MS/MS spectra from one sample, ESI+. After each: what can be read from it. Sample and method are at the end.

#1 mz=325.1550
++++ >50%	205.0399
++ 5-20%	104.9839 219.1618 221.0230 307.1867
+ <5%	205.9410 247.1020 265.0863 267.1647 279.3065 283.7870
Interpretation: Tentative composition C19H21N2O3+. A better scan would help confirm this. Some main peaks are unassigned, so the spectrum may be mixed. Retention 9.4 min.

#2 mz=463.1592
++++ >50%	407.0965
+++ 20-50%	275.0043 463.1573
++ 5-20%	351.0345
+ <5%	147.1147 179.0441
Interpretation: Neutral losses: C4H8 to 407.0965. Candidate ion formulas, none certain: C23H27O10+, score 0.70. If C23H27O10+: main product ions: 407.0965 C19H19O10+, 351.0345 C15H11O10+, 275.0043 C9H7O10+. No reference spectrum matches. Retention 9.4 min.

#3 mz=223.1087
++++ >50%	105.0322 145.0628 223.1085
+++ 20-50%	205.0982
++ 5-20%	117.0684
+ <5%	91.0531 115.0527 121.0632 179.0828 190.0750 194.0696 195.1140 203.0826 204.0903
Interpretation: Neutral losses: H2O to 205.0982, C6H6 to 145.0628. Formula: undetermined. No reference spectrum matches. Retention 9.5 min.

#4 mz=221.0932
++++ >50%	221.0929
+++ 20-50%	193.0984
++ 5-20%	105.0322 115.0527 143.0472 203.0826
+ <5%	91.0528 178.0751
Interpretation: Neutral losses: H2O to 203.0826, CO to 193.0984, C6H6 to 143.0472. Candidate ion formulas, none certain: C14H14NaO+, score 0.11. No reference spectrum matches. Retention 9.7 min.

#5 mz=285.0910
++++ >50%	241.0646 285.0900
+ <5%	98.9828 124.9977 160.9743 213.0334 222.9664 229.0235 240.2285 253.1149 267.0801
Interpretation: Candidate ion formulas, none certain: C20H13O2+, score 0.82; C12H17N2O4S+, score 0.17. The first would be C20H12O2 as [M+H]+. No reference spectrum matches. Retention 10.1 min.

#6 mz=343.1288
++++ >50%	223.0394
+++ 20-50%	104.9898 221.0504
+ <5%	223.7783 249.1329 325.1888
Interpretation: Ion C18H19N2O5+, likely [M+H]+ of C18H18N2O5; structure open. Estimated probability 0.74. Retention 10.2 min.

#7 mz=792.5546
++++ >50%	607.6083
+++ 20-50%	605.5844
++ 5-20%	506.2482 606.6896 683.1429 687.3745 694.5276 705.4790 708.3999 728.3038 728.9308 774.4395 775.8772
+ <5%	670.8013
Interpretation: Tentative composition C45H79NO8P+. Estimated probability 0.58. Retention 10.2 min.
Peak assignments: 607.6083 C43H77N+•

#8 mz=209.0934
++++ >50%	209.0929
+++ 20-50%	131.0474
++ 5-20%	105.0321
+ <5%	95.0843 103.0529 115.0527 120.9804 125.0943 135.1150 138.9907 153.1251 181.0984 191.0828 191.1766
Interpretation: Neutral losses: C6H6 to 131.0474. Candidate ion formulas, none certain: C13H14NaO+, score 0.13. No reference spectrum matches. Retention 10.3 min.

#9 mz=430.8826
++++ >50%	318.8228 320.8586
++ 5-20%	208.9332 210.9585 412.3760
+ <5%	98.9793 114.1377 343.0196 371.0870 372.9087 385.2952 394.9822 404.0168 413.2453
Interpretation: Reads as inorganic or metal-containing ion. Estimated probability 0.65. Retention 10.3 min.

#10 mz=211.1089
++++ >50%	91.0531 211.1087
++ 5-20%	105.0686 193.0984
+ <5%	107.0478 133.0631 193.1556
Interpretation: Tentative composition C8H20O4P+. A better scan would help confirm this. Retention 10.4 min.

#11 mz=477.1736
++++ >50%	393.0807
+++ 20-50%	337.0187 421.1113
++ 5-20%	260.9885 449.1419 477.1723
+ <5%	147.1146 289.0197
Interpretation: Neutral losses: C2H4 to 449.1419, C4H8 to 421.1113. Candidate ion formulas, none certain: C24H29O10+, score 0.26. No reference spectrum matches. Retention 10.8 min.

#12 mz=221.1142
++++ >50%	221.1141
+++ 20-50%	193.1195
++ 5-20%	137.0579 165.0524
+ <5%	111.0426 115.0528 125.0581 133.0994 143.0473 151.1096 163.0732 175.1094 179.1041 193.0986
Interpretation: Neutral losses: CO to 193.1195, CH2O2 to 175.1094, C4H8 to 165.0524. Formula: undetermined. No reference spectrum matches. Retention 10.9 min.

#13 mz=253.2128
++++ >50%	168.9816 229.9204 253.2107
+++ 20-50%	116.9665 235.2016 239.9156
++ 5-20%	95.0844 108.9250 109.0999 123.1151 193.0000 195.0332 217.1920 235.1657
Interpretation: Neutral losses: H2O to 235.2016, 2 H2O to 217.1920. Formula: undetermined. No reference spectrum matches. Retention 10.9 min.

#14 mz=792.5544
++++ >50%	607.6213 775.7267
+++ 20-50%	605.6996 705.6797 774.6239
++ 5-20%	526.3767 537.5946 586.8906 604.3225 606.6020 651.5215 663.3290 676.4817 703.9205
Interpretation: Tentative composition C45H79NO8P+. Some main peaks are unassigned, so the spectrum may be mixed. Retention 11.3 min.

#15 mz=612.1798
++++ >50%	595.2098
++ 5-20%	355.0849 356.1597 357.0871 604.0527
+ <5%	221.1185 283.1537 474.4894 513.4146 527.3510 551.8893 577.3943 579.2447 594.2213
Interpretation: Reads as siloxane background ion. A better scan would help confirm this. Estimated probability 0.91. Retention 11.3 min.

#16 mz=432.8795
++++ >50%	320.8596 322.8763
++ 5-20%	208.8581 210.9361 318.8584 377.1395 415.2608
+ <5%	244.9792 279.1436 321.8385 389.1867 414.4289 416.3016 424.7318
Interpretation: Reads as inorganic or metal-containing ion. A better scan would help confirm this. Estimated probability 0.76. Retention 11.4 min.

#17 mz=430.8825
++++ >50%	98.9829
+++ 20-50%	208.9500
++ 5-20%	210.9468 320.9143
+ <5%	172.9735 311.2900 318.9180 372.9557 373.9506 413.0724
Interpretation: Reads as inorganic or metal-containing ion. Estimated probability 0.80. Retention 11.4 min.

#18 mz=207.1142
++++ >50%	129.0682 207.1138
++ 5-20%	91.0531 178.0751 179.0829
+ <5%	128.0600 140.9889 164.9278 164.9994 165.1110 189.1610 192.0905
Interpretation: Neutral losses: C6H6 to 129.0682. Candidate ion formulas, none certain: C14H16Na+, score 0.11. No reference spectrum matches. Retention 11.7 min.

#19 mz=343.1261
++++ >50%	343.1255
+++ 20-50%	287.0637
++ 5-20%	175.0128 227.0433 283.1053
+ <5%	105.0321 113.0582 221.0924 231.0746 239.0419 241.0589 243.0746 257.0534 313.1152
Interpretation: Neutral losses: C4H8 to 287.0637, C2H4O2 to 283.1053. Formula: undetermined. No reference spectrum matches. Retention 12.1 min.

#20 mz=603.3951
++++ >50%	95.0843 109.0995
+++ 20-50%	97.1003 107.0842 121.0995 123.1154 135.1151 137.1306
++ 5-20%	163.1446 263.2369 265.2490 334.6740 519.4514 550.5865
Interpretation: By mass alone: 97.1003 C7H13+. Formula: undetermined. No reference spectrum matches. Retention 12.2 min.

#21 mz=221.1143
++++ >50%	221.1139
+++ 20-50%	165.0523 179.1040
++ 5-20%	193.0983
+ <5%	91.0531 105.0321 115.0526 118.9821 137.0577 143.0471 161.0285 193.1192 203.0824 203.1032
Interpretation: Tentative composition C11H18NaO3+. This spectrum alone may not be enough to confirm it. Estimated probability 0.55. Retention 12.3 min.
Peak assignments: 137.0577 C6H10NaO2+ (loss of C5H8O) | 165.0523 C7H10NaO3+ (loss of C4H8) | 179.1040 C9H16NaO2+ (loss of C2H2O) | 193.1192 C10H18NaO2+ (loss of CO) | 203.1032 C11H16NaO2+ (loss of H2O) | 221.1139 C11H18NaO3+ precursor

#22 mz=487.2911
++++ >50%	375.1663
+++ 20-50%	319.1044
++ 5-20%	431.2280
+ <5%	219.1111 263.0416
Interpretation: Neutral losses: C4H8 to 431.2280. Candidate ion formulas, none certain: C26H39N4O5+, score 0.17. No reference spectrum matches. Retention 12.4 min.

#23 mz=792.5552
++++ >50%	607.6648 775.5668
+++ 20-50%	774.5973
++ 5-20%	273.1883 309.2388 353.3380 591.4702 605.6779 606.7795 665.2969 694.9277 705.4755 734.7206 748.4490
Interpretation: Tentative composition C45H79NO8P+. Some main peaks are unassigned, so the spectrum may be mixed. Retention 12.5 min.

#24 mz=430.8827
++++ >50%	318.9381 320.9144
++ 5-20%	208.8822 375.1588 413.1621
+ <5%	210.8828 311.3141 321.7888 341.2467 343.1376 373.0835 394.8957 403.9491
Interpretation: Reads as inorganic or metal-containing ion. A better scan would help confirm this. Estimated probability 0.78. Retention 12.5 min.

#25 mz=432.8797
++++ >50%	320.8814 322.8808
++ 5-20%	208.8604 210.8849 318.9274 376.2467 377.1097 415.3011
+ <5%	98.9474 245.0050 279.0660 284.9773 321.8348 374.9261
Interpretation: Reads as inorganic or metal-containing ion. A better scan would help confirm this. Estimated probability 0.78. Retention 12.6 min.

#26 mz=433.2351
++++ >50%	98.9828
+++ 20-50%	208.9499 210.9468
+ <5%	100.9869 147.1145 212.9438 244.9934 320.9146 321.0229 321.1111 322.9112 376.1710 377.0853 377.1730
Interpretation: Candidate ion formulas, none certain: C24H34KN4O+, score 0.56. The first would be C24H34N4O as [M+K]+. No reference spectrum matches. Retention 13.6 min.

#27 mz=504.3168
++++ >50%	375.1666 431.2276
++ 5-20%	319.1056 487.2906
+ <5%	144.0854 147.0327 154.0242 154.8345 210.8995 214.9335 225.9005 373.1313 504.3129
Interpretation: Neutral losses: NH3 to 487.2906. Candidate ion formulas, none certain: C25H46NO9+, score 0.84. The first would be C25H42O9 as [M+NH4]+. If C25H46NO9+: main product ions: 487.2906 C25H43O9+, 431.2276 C21H35O9+, 375.1666 C17H27O9+. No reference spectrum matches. Retention 13.9 min.

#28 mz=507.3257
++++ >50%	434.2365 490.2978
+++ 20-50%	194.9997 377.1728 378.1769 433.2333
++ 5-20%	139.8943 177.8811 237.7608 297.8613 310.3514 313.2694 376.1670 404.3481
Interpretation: Neutral losses: NH3 to 490.2978. Formula: undetermined. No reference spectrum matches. Retention 13.9 min.

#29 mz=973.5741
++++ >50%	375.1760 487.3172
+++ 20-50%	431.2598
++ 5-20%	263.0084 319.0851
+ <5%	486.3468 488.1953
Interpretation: Tentative composition C54H82N2NaO12+. Estimated probability 0.51. Retention 14.0 min.

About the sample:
Source: Homo sapiens
Instrument: LTQ Orbitrap Velos
Sample metadata: material: cultured lung cells, lipid extract; method: lipidomics LC-MS/MS, positive mode, C18 column, LTQ Orbitrap Velos; extract: MPLEx chloroform/methanol, organic phase (lipids); time: 36 h; strain: Calu-3; treatment: pandemic H1N1 influenza virus (Cal04)
Dataset: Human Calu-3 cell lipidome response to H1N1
